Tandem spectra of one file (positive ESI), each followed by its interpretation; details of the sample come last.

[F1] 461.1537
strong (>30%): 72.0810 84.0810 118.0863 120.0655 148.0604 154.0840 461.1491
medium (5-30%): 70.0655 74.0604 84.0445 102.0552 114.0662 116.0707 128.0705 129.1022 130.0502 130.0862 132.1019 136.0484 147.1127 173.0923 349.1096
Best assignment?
Fragments with one fitting formula: 147.1127 C6H15N2O2+, 132.1019 C6H14NO2+, 130.0862 C6H12NO2+, 130.0502 C5H8NO3+, 120.0655 C4H10NO3+, 118.0863 C5H12NO2+, 116.0707 C5H10NO2+, 102.0552 C4H8NO2+, 84.0810 C5H10N+, 84.0445 C4H6NO+, 74.0604 C3H8NO+, 72.0810 C4H10N+, 70.0655 C4H8N+. Possible markers: 84.0810 (lysine or pipecolate immonium), 84.0445 (glutamate or glutamine fragment), 70.0655 (proline immonium). Tentative formulas, best first: C16H26N6O8P+ (score 0.17, explains 100%). Eluted at 0.3 min.

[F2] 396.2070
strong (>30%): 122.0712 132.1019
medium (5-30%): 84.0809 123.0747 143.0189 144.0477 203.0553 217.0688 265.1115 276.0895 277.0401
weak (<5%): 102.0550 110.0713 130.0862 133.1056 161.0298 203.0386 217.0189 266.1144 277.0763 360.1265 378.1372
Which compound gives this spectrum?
Fragments with one fitting formula: 122.0712 C6H8N3+, 84.0809 C5H10N+. Eluted at 0.3 min.

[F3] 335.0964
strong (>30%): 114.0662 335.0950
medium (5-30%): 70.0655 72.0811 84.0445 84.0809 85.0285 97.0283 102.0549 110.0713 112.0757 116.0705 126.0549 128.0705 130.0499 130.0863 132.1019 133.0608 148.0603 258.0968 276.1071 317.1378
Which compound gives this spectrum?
Fragments with one fitting formula: 132.1019 C6H14NO2+, 130.0863 C6H12NO2+, 130.0499 C5H8NO3+, 126.0549 C6H8NO2+, 116.0705 C5H10NO2+, 112.0757 C6H10NO+, 102.0549 C4H8NO2+, 85.0285 C4H5O2+, 84.0809 C5H10N+, 84.0445 C4H6NO+, 72.0811 C4H10N+, 70.0655 C4H8N+. Possible markers: 84.0809 (lysine or pipecolate immonium), 84.0445 (glutamate or glutamine fragment), 70.0655 (proline immonium). Eluted at 0.3 min.

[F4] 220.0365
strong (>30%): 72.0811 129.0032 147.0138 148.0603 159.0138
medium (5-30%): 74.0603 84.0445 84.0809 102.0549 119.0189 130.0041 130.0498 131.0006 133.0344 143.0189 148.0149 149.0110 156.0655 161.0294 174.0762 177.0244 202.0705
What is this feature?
Ion formula probably C9H11KNO3+. This spectrum alone may not be enough to confirm it. Some main peaks are unassigned, so the spectrum may be mixed. Eluted at 0.3 min.

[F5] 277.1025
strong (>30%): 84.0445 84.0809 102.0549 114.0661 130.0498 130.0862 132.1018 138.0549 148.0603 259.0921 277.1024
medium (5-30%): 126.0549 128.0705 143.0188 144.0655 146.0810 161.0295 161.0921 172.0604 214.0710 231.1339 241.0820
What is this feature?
Tentatively .gamma.-Glutamyl-L-glutamic Acid, NC(CCC(=O)NC(CCC(=O)O)C(=O)O)C(=O)O or a related isomer (C10H16N2O7, [M+H]+). Class: Carboxylic acids and derivatives. Confidence 0.67. Eluted at 0.3 min.
Chance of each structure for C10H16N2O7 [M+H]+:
  0.34 .gamma.-Glutamyl-L-glutamic Acid, NC(CCC(=O)NC(CCC(=O)O)C(=O)O)C(=O)O
  0.06 Glu-glu, NC(CCC(=O)O)C(=O)NC(CCC(=O)O)C(=O)O
  0.04 2-[(4-amino-1-carboxy-4-oxobutyl)amino]pentanedioic acid, NC(=O)CCC(NC(CCC(=O)O)C(=O)O)C(=O)O
  0.56 not listed
Annotated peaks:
  84.0445 = C4H6NO+
  84.0809 = C5H10N+
  102.0549 = C4H8NO2+
  126.0549 = C6H8NO2+
  128.0705 = C6H10NO2+
  130.0498 = C5H8NO3+
  130.0862 = C6H12NO2+
  132.1018 = C6H14NO2+
  138.0549 = C7H8NO2+
  143.0188 = C2H7O7+
  144.0655 = C6H10NO3+
  146.0810 = C6H12NO3+
  148.0603 = C5H10NO4+
  161.0921 = C6H13N2O3+
  172.0604 = C7H10NO4+
  214.0710 = C9H12NO5+ (loss of CH5NO2)
  241.0820 = C10H13N2O5+ (loss of 2 H2O)
  259.0921 = C10H15N2O6+ (loss of H2O)
  277.1024 = precursor

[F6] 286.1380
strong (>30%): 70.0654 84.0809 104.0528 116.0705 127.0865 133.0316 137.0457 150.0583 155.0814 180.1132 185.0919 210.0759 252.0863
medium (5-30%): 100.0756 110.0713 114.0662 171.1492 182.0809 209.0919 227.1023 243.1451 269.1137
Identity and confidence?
Ion formula C12H20N3O5+; adduct and structure open. Class: Carboxylic acids and derivatives. A better scan would help confirm this. Confidence 0.92. Eluted at 0.4 min.
Annotated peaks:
  70.0654 = C4H8N+
  84.0809 = C5H10N+
  100.0756 = C5H10NO+
  110.0713 = C5H8N3+
  114.0662 = C4H8N3O+
  116.0705 = C5H10NO2+
  127.0865 = C6H11N2O+
  155.0814 = C7H11N2O2+
  171.1492 = C9H19N2O+
  180.1132 = C9H14N3O+
  182.0809 = C9H12NO3+
  185.0919 = C8H13N2O3+
  209.0919 = C10H13N2O3+ (loss of C2H7NO2)
  210.0759 = C10H12NO4+ (loss of C2H8N2O)
  227.1023 = C10H15N2O4+ (loss of C2H5NO)
  269.1137 = C12H17N2O5+ (loss of NH3)

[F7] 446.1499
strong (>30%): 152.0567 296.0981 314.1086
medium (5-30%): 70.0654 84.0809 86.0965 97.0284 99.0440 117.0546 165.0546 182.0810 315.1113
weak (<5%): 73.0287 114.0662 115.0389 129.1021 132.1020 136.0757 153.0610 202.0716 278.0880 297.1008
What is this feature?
Mass differences fit C5H8O4 to 314.1086. Fragments with one fitting formula: 117.0546 C5H9O3+, 97.0284 C5H5O2+, 86.0965 C5H12N+, 84.0809 C5H10N+, 70.0654 C4H8N+. Eluted at 0.4 min.

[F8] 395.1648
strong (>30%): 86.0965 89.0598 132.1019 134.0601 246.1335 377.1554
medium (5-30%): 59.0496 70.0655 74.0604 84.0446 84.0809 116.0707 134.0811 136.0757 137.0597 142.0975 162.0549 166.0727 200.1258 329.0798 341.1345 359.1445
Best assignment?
C15H27N2O10+; most likely C15H26N2O10 as [M+H]+. No structure assigned. A better scan would help confirm this. Confidence 0.88. Eluted at 0.4 min.
Annotated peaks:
  59.0496 = C3H7O+
  70.0655 = C4H8N+
  74.0604 = C3H8NO+
  84.0446 = C4H6NO+
  84.0809 = C5H10N+
  86.0965 = C5H12N+
  89.0598 = C4H9O2+
  116.0707 = C5H10NO2+
  132.1019 = C6H14NO2+
  134.0601 = C8H8NO+
  134.0811 = C5H12NO3+
  136.0757 = C8H10NO+
  137.0597 = C8H9O2+
  162.0549 = C9H8NO2+
  166.0727 = C8H10N2O2+•
  246.1335 = C11H20NO5+
  341.1345 = C15H21N2O7+ (loss of 3 H2O)
  359.1445 = C15H23N2O8+ (loss of 2 H2O)
  377.1554 = C15H25N2O9+ (loss of H2O)

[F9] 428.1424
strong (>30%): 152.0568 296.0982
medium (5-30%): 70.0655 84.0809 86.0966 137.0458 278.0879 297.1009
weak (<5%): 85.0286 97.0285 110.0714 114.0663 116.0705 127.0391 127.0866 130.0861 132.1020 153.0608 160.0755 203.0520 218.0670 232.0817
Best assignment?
C16H22N5O9+; most likely C16H21N5O9 as [M+H]+. No structure assigned. A better scan would help confirm this. Confidence 0.75. Eluted at 0.4 min.
Annotated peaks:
  70.0655 = C4H8N+
  84.0809 = C5H10N+
  86.0966 = C5H12N+
  114.0663 = C4H8N3O+
  116.0705 = C5H10NO2+
  132.1020 = C6H14NO2+
  137.0458 = C5H5N4O+
  152.0568 = C5H6N5O+
  296.0982 = C11H14N5O5+

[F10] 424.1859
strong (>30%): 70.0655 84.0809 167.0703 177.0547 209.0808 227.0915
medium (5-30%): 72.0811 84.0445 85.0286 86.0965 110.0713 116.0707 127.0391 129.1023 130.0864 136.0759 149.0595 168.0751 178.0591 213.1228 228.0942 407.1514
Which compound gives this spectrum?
Tentative formulas, best first: C23H26N3O5+ (score 0.63, explains 93%). The first would be C23H25N3O5 as [M+H]+. If C23H26N3O5+: main product ions: 227.0915 C11H15O5+, 213.1228 C10H17N2O3+, 209.0808 C11H13O4+, 177.0547 C10H9O3+, 167.0703 C9H11O3+, 149.0595 C9H9O2+, 136.0759 C8H10NO+, 130.0864 C6H12NO2+, 129.1023 C6H13N2O+, 127.0391 C6H7O3+, 116.0707 C5H10NO2+, 110.0713 C5H8N3+, 86.0965 C5H12N+, 85.0286 C4H5O2+, 84.0809 C5H10N+, 84.0445 C4H6NO+, 72.0811 C4H10N+, 70.0655 C4H8N+. Eluted at 0.5 min.

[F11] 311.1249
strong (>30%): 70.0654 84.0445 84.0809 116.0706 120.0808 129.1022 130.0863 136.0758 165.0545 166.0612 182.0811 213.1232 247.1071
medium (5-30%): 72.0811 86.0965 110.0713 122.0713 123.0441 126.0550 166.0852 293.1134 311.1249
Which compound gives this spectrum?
Tentatively Glutamyltyrosine, NC(CCC(=O)NC(Cc1ccc(O)cc1)C(=O)O)C(=O)O (C14H18N2O6, [M+H]+). A better scan would help confirm this. Confidence 0.68. Eluted at 0.5 min.
Chance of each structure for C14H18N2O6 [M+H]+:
  0.68 Glutamyltyrosine, NC(CCC(=O)NC(Cc1ccc(O)cc1)C(=O)O)C(=O)O
  0.32 not listed
Annotated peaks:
  70.0654 = C4H8N+
  72.0811 = C4H10N+
  84.0445 = C4H6NO+
  84.0809 = C5H10N+
  86.0965 = C5H12N+
  116.0706 = C5H10NO2+
  120.0808 = C8H10N+
  123.0441 = C7H7O2+
  126.0550 = C6H8NO2+
  129.1022 = C6H13N2O+
  130.0863 = C6H12NO2+
  136.0758 = C8H10NO+
  165.0545 = C9H9O3+
  182.0811 = C9H12NO3+
  213.1232 = C10H17N2O3+ (loss of C4H2O3)
  247.1071 = C13H15N2O3+ (loss of CH2O2 + H2O)
  293.1134 = C14H17N2O5+ (loss of H2O)
  311.1249 = precursor

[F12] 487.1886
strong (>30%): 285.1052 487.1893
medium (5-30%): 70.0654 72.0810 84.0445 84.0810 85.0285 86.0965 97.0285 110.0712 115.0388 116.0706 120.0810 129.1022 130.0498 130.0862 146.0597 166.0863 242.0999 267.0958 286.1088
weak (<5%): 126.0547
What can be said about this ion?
Fragments with one fitting formula: 130.0862 C6H12NO2+, 130.0498 C5H8NO3+, 120.0810 C8H10N+, 116.0706 C5H10NO2+, 115.0388 C5H7O3+, 110.0712 C5H8N3+, 97.0285 C5H5O2+, 86.0965 C5H12N+, 85.0285 C4H5O2+, 84.0810 C5H10N+, 84.0445 C4H6NO+, 72.0810 C4H10N+, 70.0654 C4H8N+. Possible markers: 120.0810 (phenylalanine immonium), 110.0712 (histidine immonium), 86.0965 (leucine or isoleucine immonium). Tentative formulas, best first: C25H31N2O6S+ (score 0.12, explains 96%). Eluted at 0.6 min.

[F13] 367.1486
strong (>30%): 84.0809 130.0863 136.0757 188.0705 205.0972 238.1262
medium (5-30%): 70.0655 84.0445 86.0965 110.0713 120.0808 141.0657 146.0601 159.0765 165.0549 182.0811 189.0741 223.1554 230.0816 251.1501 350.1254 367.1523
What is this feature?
Ion formula probably C15H24N2NaO7+. This ion alone may not settle the call. Confidence 0.70. Eluted at 0.6 min.
Annotated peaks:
  70.0655 = C4H8N+
  84.0445 = C4H6NO+
  84.0809 = C5H10N+
  86.0965 = C5H12N+
  120.0808 = C8H10N+
  130.0863 = C6H12NO2+
  136.0757 = C8H10NO+
  141.0657 = C6H9N2O2+
  146.0601 = C9H8NO+
  159.0765 = C6H11N2O3+
  165.0549 = C9H9O3+
  182.0811 = C9H12NO3+
  188.0705 = C11H10NO2+
  205.0972 = C11H13N2O2+
  230.0816 = C13H12NO3+
  251.1501 = C11H23O6+

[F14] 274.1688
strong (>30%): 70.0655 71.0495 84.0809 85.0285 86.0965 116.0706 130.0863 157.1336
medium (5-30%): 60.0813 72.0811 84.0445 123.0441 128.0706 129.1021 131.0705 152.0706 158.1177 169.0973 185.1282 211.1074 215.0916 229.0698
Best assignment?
Fragments with one fitting formula: 157.1336 C8H17N2O+, 86.0965 C5H12N+, 84.0809 C5H10N+, 84.0445 C4H6NO+, 72.0811 C4H10N+, 71.0495 C4H7O+, 70.0655 C4H8N+, 60.0813 C3H10N+. Possible markers: 86.0965 (leucine or isoleucine immonium), 84.0809 (lysine or pipecolate immonium), 70.0655 (proline immonium). Eluted at 0.6 min.

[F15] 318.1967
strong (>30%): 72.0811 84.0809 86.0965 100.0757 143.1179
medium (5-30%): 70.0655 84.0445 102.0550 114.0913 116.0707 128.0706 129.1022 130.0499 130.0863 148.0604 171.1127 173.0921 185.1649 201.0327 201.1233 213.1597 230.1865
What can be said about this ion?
Fragments with one fitting formula: 143.1179 C7H15N2O+, 116.0707 C5H10NO2+, 102.0550 C4H8NO2+, 100.0757 C5H10NO+, 86.0965 C5H12N+, 84.0809 C5H10N+, 84.0445 C4H6NO+, 72.0811 C4H10N+, 70.0655 C4H8N+. Possible markers: 86.0965 (leucine or isoleucine immonium), 84.0809 (lysine or pipecolate immonium), 70.0655 (proline immonium). Eluted at 0.6 min.

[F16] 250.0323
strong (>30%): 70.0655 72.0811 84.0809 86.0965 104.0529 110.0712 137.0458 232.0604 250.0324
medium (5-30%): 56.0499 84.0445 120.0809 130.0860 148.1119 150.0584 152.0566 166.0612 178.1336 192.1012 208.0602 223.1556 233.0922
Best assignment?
Ion formula probably C9H9NNaO6+. This ion alone may not settle the call. Some main peaks are unassigned, so the spectrum may be mixed. Eluted at 0.6 min.

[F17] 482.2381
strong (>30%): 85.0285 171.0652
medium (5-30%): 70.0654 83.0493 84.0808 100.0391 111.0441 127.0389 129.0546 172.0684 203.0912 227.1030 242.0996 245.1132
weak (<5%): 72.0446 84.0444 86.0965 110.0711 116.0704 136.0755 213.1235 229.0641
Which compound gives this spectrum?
Fragments with one fitting formula: 129.0546 C6H9O3+, 111.0441 C6H7O2+, 100.0391 C4H6NO2+, 85.0285 C4H5O2+, 84.0808 C5H10N+, 83.0493 C5H7O+, 70.0654 C4H8N+. Eluted at 0.6 min.

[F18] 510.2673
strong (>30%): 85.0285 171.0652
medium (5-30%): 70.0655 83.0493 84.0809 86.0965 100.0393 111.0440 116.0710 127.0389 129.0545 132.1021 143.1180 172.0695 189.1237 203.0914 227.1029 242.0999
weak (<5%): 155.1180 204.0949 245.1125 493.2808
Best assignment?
Fragments with one fitting formula: 143.1180 C7H15N2O+, 132.1021 C6H14NO2+, 116.0710 C5H10NO2+, 100.0393 C4H6NO2+, 86.0965 C5H12N+, 85.0285 C4H5O2+, 84.0809 C5H10N+, 83.0493 C5H7O+, 70.0655 C4H8N+. Eluted at 0.6 min.

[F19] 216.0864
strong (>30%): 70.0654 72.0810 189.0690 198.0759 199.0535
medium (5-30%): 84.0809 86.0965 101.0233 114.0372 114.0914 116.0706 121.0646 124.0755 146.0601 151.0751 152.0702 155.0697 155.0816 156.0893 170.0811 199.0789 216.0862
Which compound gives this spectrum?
Tentatively Succinyl-L-proline, O=C(O)CCC(=O)N1CCCC1C(=O)O (C9H13NO5, [M+H]+). Class: Carboxylic acids and derivatives. Confidence 0.59. Eluted at 0.7 min.
Chance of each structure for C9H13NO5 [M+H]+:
  0.59 Succinyl-L-proline, O=C(O)CCC(=O)N1CCCC1C(=O)O
  0.41 not listed
Annotated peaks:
  70.0654 = C4H8N+
  72.0810 = C4H10N+
  84.0809 = C5H10N+
  86.0965 = C5H12N+
  101.0233 = C4H5O3+
  114.0914 = C6H12NO+
  116.0706 = C5H10NO2+
  121.0646 = C8H9O+ (loss of CH5NO4)
  124.0755 = C7H10NO+ (loss of C2H4O4)
  152.0702 = C8H10NO2+ (loss of CH2O2 + H2O)
  155.0697 = C8H11O3+ (loss of CH3NO2)
  170.0811 = C8H12NO3+ (loss of CH2O2)
  198.0759 = C9H12NO4+ (loss of H2O)
  216.0862 = precursor

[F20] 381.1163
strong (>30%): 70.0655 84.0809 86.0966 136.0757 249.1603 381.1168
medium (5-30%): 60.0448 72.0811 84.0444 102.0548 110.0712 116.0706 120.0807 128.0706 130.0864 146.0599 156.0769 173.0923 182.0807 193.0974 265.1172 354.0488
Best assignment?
Fragments with one fitting formula: 136.0757 C8H10NO+, 130.0864 C6H12NO2+, 128.0706 C6H10NO2+, 120.0807 C8H10N+, 116.0706 C5H10NO2+, 110.0712 C5H8N3+, 102.0548 C4H8NO2+, 86.0966 C5H12N+, 84.0809 C5H10N+, 84.0444 C4H6NO+, 72.0811 C4H10N+, 70.0655 C4H8N+, 60.0448 C2H6NO+. Possible markers: 136.0757 (tyrosine immonium), 120.0807 (phenylalanine immonium), 110.0712 (histidine immonium). Tentative formulas, best first: C12H22N4O8P+ (score 0.28, explains 90%). Eluted at 0.7 min.

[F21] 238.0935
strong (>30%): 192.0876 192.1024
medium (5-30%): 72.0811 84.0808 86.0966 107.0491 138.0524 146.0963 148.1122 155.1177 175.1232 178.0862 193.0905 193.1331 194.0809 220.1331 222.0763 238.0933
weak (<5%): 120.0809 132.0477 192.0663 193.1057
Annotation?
C9H12N5O3+; most likely C9H11N5O3 as [M+H]+. No structure assigned. Confidence 0.76. Eluted at 0.7 min.
Annotated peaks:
  84.0808 = C5H10N+
  192.0876 = C8H10N5O+ (loss of CH2O2)
  238.0933 = precursor

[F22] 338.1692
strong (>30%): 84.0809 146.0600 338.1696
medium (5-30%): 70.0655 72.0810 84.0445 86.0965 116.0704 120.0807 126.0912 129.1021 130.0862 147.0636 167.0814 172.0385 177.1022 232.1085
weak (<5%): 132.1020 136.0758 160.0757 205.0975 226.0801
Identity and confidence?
Ion formula probably C16H24N3O5+. A better scan would help confirm this. Confidence 0.74. Eluted at 0.7 min.
Annotated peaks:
  70.0655 = C4H8N+
  72.0810 = C4H10N+
  84.0445 = C4H6NO+
  84.0809 = C5H10N+
  86.0965 = C5H12N+
  116.0704 = C5H10NO2+
  120.0807 = C8H10N+
  126.0912 = C7H12NO+
  129.1021 = C6H13N2O+
  130.0862 = C6H12NO2+
  132.1020 = C6H14NO2+
  136.0758 = C8H10NO+
  146.0600 = C9H8NO+
  160.0757 = C10H10NO+
  167.0814 = C8H11N2O2+
  172.0385 = C10H6NO2+
  177.1022 = C10H13N2O+
  205.0975 = C11H13N2O2+
  232.1085 = C12H14N3O2+
  338.1696 = precursor

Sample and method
Organism: Mus musculus
Mass spectrometer: Q Exactive
Study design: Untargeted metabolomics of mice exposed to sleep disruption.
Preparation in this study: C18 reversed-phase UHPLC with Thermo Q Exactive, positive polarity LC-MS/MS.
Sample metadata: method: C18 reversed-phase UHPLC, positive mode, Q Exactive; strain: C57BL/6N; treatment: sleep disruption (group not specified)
Study: ONR MouseStudy
Repository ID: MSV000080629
